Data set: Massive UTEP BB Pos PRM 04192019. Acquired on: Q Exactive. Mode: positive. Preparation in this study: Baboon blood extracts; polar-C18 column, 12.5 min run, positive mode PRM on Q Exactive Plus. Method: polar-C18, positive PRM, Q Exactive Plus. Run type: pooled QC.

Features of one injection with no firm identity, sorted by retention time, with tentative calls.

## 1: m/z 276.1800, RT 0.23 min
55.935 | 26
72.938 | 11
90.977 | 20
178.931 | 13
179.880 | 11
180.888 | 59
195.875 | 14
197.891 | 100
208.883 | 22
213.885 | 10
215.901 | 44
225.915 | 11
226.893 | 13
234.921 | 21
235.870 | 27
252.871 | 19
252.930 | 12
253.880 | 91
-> Likely inorganic or metal-containing ion.

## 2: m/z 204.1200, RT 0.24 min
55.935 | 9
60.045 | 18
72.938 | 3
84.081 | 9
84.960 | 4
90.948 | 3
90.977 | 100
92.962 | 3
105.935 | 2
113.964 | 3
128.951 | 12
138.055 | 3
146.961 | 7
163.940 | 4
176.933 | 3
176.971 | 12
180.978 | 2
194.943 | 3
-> Likely inorganic or metal-containing ion.

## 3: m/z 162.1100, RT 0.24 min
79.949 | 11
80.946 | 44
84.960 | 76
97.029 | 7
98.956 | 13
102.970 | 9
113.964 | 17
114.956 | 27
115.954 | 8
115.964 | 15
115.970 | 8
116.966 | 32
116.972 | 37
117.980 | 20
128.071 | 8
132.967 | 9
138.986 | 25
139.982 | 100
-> Likely inorganic or metal-containing ion.

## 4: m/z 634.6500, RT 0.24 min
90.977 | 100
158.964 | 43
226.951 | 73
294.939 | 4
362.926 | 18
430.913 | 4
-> Likely inorganic or metal-containing ion.

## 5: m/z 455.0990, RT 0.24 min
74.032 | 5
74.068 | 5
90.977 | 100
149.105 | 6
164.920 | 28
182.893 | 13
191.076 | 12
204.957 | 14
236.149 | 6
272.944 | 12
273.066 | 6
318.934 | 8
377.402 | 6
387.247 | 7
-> Likely inorganic or metal-containing ion.

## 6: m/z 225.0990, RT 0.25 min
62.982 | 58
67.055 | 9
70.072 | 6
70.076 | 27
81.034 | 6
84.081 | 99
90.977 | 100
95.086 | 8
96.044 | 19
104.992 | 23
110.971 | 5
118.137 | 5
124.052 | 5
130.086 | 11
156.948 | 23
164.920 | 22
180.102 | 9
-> Likely inorganic or metal-containing ion. A better scan would help confirm this.

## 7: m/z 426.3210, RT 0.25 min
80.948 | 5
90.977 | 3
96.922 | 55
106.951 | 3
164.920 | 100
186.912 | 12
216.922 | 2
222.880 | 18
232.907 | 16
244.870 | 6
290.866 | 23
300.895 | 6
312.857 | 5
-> Ion formula probably C24H44NO5+. Much of the strong signal is not assigned to this ion.

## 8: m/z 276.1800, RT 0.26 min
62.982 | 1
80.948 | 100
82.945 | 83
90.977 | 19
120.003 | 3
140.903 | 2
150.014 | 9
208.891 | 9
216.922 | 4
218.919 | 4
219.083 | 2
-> Likely inorganic or metal-containing ion. A better scan would help confirm this.

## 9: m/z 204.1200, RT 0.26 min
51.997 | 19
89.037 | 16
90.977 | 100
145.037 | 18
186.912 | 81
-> Likely inorganic or metal-containing ion. A better scan would help confirm this.

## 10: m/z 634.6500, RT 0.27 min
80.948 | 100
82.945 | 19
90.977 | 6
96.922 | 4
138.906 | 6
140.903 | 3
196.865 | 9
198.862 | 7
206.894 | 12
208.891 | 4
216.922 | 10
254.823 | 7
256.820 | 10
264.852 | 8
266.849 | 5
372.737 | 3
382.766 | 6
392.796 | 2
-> Likely inorganic or metal-containing ion.

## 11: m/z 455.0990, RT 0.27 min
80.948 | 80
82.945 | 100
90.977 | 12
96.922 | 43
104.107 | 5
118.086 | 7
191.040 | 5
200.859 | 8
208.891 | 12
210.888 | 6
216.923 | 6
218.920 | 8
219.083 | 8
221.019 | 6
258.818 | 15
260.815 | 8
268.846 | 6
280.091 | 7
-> Likely inorganic or metal-containing ion.

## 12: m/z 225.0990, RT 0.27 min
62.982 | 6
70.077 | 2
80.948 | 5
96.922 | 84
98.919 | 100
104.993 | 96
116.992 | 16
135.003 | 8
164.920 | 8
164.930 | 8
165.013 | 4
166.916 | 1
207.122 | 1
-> Likely inorganic or metal-containing ion. A better scan would help confirm this.

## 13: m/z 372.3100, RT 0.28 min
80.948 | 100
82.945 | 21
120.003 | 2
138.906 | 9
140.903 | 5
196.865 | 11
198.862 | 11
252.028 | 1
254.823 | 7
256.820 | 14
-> Ion formula probably C21H42NO4+. A better scan would help confirm this. Much of the strong signal is not assigned to this ion.

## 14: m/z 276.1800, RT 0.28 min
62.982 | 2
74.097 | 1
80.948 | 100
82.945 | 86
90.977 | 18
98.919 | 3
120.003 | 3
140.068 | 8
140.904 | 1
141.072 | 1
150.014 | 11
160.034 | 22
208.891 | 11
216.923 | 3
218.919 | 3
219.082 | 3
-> Likely inorganic or metal-containing ion. A better scan would help confirm this.

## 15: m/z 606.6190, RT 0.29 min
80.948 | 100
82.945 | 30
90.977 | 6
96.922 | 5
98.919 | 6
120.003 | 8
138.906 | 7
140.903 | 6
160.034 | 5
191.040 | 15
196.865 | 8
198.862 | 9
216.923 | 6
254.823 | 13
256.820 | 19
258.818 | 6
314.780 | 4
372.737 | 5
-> Likely inorganic or metal-containing ion.
